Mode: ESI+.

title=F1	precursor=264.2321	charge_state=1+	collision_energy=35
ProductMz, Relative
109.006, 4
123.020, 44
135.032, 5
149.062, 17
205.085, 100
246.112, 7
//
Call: The ion is C17H30NO+. This scan alone may not settle the call. Much of the strong signal is not assigned to this ion. tR 5552 s.

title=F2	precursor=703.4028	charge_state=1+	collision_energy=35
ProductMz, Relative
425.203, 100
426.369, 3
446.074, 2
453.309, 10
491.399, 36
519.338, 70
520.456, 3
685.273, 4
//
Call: Tentative formulas, best first: C33H60N4O10P+, score 0.10. tR 5805 s.

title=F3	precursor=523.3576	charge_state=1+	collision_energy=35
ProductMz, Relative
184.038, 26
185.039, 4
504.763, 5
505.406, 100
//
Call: Ion formula probably C26H53NO7P+. What was isolated is the M+1 isotope of that ion. tR 5361 s.

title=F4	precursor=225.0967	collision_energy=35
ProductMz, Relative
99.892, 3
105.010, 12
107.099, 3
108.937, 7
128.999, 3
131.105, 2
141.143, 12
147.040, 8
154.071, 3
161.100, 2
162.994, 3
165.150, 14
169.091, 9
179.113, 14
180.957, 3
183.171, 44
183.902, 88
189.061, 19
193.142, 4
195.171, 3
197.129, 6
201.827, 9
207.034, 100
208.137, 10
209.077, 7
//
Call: Ion formula probably C8H17O7+. Another ion of the same compound would help confirm this. Much of the strong signal is not assigned to this ion. tR 5423 s.

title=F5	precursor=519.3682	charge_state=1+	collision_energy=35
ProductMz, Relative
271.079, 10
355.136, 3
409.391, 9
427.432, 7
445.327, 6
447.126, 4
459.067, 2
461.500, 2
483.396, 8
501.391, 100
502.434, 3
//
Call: Ion formula probably C31H51O6+. Another ion of the same compound would help confirm this. Much of the strong signal is not assigned to this ion. tR 5715 s.

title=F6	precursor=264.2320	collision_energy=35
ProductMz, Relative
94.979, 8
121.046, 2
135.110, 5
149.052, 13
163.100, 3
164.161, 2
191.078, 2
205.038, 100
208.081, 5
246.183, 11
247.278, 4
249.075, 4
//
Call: The ion is C17H30NO+. This scan alone may not settle the call. Much of the strong signal is not assigned to this ion. tR 5688 s.

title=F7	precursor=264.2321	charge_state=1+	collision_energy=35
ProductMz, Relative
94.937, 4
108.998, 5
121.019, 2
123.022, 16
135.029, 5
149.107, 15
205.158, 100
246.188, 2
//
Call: Tentative formulas, best first: C17H30NO+, score 0.29. Losses from the precursor: C3H9N to 205.158. tR 5736 s.

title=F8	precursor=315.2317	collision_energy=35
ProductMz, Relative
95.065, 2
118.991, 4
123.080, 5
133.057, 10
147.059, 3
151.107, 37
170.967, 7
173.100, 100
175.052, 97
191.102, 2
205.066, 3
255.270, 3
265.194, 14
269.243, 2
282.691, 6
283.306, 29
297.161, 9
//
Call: The ion is C21H31O2+. This scan alone may not settle the call. Much of the strong signal is not assigned to this ion. tR 5597 s.

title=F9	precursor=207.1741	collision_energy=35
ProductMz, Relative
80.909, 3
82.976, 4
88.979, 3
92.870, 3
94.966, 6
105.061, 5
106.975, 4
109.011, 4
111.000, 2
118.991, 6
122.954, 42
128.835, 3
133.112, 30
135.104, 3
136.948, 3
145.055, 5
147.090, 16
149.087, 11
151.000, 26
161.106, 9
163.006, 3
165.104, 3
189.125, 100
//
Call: The ion is C14H23O+. This scan alone may not settle the call. Much of the strong signal is not assigned to this ion. tR 5615 s.

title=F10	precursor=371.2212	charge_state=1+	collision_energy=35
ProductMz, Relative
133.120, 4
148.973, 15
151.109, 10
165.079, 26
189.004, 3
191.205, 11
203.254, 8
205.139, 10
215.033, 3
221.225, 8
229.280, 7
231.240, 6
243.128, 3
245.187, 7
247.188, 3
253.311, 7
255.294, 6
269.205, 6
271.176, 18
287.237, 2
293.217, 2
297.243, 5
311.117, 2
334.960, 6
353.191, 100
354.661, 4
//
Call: The ion is C23H31O4+. This scan alone may not settle the call. Much of the strong signal is not assigned to this ion. tR 5760 s.

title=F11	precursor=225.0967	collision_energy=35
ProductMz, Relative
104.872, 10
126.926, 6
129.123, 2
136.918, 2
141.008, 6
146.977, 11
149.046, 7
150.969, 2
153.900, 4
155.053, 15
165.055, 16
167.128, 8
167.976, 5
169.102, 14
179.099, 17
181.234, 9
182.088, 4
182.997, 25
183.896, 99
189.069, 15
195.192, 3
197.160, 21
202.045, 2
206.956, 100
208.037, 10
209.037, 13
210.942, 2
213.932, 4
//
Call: Unknown. tR 5386 s.

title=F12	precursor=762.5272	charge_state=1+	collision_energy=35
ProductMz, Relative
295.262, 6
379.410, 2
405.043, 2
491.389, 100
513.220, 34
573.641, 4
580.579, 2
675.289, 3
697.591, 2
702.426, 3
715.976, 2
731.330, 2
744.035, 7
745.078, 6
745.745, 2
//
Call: Ion formula probably C40H77NO10P+. Estimated probability 0.54. tR 5386 s.
Peaks: 295.262: C19H35O2+

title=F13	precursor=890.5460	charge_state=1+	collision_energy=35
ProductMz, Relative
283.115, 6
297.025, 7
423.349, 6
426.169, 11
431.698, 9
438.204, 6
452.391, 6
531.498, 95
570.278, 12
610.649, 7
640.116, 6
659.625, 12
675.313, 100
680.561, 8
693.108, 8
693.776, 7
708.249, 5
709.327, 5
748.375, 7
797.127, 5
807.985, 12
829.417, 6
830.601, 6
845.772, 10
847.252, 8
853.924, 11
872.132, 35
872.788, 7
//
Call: Ion formula probably C45H80NO16+. tR 5781 s.

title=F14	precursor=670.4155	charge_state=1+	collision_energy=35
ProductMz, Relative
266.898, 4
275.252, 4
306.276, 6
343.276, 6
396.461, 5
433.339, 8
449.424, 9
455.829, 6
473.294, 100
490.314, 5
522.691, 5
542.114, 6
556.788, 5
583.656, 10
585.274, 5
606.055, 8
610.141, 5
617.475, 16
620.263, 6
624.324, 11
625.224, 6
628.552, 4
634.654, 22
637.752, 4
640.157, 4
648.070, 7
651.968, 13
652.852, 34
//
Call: Ion formula probably C35H60NO11+. Estimated probability 0.66. tR 5380 s.
Peaks: 473.294: C21H45O11+

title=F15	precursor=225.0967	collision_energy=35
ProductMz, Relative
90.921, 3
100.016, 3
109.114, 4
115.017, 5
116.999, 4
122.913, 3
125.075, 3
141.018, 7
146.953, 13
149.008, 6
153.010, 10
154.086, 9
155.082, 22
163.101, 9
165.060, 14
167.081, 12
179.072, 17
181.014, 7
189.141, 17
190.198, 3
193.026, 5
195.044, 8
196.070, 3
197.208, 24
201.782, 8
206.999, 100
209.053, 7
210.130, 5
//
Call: Unknown. tR 5315 s.

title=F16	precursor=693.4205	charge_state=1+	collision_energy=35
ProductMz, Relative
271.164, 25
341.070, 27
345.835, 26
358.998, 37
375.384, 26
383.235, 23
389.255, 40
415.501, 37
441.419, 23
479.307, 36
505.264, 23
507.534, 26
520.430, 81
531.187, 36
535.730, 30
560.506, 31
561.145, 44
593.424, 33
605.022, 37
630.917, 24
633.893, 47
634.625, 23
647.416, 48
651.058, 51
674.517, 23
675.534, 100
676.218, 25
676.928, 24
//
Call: Losses from the precursor: CH2O2 to 647.416. tR 5744 s.

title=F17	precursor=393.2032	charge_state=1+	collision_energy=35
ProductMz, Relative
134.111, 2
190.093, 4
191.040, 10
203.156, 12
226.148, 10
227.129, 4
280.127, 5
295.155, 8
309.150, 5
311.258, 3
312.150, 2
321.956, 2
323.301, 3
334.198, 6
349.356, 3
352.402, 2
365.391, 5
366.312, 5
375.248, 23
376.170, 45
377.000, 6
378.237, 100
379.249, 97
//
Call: The ion is C23H30NaO4+. Another ion of the same compound would help confirm this. Much of the strong signal is not assigned to this ion. tR 5761 s.

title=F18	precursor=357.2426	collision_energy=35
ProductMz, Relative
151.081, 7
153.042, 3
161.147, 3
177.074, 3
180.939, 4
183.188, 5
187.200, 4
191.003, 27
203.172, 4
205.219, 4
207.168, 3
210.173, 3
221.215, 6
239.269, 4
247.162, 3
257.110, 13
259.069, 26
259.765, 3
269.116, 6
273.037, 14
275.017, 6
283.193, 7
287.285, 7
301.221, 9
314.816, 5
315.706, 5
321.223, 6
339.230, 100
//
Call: Ion formula probably C23H33O3+. The spectrum may be mixed. tR 5324 s.

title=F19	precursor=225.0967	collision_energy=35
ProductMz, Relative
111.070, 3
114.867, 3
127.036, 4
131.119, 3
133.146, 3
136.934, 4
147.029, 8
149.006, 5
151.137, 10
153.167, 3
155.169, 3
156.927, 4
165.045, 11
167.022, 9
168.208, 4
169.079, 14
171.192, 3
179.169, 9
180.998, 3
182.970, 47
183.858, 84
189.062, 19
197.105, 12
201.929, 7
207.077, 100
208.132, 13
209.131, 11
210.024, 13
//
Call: Ion formula probably C8H17O7+. Another ion of the same compound would help confirm this. Much of the strong signal is not assigned to this ion. tR 5581 s.

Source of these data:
Listed for the study as a whole: Petroselinum crispum, blank sample
Acquired on: LTQ-FT (Thermo Fisher Scientific)
Sample: cultivar: Paramount; organism: Petroselinum crispum; treatment: greenhouse grown, 34S labeled
Title: LC-MS analysis of parsley
